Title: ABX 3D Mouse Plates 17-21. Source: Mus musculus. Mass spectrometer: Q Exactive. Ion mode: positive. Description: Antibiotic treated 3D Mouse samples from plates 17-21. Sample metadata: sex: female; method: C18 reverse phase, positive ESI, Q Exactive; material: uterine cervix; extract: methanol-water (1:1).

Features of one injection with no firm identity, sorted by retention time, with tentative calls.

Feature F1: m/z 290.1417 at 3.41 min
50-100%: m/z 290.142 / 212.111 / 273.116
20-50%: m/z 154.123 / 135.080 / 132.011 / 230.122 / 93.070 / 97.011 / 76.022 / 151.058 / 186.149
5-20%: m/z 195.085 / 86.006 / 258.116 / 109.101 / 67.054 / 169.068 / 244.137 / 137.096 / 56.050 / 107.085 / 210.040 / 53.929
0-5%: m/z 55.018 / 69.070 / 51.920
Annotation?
Likely formula C13H23NO4S ([M+H]+, ion C13H24NO4S+). Likely class: Carboxylic acids and derivatives.
Annotated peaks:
- 290.142 precursor
- 273.116 C13H21O4S+ (NH3 lost)
- 258.116 C12H20NO3S+ (CH4O lost)
- 244.137 C12H22NO2S+ (CH2O2 lost)
- 230.122 C11H20NO2S+ (C2H4O2 lost)
- 212.111 C11H18NOS+ (C2H6O3 lost)
- 195.085 C11H15OS+ (C2H9NO3 lost)
- 186.149 C10H20NO2+
- 169.068 C9H13OS+
- 154.123 C9H16NO+
- 151.058 C9H11S+
- 137.096 C9H13O+
- 135.080 C9H11O+
- 132.011 C4H6NO2S+
- 109.101 C8H13+
- 107.085 C8H11+
- 97.011 C5H5S+
- 93.070 C7H9+
- 86.006 C3H4NS+
- 76.022 C2H6NS+
- 69.070 C5H9+
- 67.054 C5H7+
- 56.050 C3H6N+
- 55.018 C3H3O+
Chance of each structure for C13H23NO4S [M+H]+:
- 0.21 COC(=O)CCCCCCCC1NC(C(=O)O)CS1 (in silico)
- 0.79 other

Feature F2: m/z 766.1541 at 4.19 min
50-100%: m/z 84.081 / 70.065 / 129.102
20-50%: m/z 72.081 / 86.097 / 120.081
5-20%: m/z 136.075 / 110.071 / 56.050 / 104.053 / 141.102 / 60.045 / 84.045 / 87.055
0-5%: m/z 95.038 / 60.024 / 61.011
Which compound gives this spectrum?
Unknown.

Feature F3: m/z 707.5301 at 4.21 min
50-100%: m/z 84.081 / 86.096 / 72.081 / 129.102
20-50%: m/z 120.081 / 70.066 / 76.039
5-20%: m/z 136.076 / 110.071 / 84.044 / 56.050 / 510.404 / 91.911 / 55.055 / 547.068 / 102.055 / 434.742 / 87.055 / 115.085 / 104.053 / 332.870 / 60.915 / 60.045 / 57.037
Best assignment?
Unknown.

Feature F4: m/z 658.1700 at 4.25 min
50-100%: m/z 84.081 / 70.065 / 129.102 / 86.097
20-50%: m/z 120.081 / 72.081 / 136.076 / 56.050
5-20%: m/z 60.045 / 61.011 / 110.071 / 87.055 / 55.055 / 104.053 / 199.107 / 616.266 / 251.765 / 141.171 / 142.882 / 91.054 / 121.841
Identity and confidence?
Unassigned.

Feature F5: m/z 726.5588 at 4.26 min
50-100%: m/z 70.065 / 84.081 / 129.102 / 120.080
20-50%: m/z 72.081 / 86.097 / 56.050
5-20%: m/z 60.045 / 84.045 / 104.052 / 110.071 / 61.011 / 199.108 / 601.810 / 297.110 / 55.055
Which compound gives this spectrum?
Unknown.

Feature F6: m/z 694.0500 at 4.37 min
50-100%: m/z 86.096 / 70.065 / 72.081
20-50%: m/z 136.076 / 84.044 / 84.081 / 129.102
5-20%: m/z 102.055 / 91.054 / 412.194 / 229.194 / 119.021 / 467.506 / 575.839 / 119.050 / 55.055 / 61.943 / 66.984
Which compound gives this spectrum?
Not annotated.

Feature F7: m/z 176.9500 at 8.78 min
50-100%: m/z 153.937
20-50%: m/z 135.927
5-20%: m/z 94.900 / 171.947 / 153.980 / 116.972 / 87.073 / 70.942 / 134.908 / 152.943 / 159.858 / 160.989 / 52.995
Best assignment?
Likely inorganic or metal-containing ion.
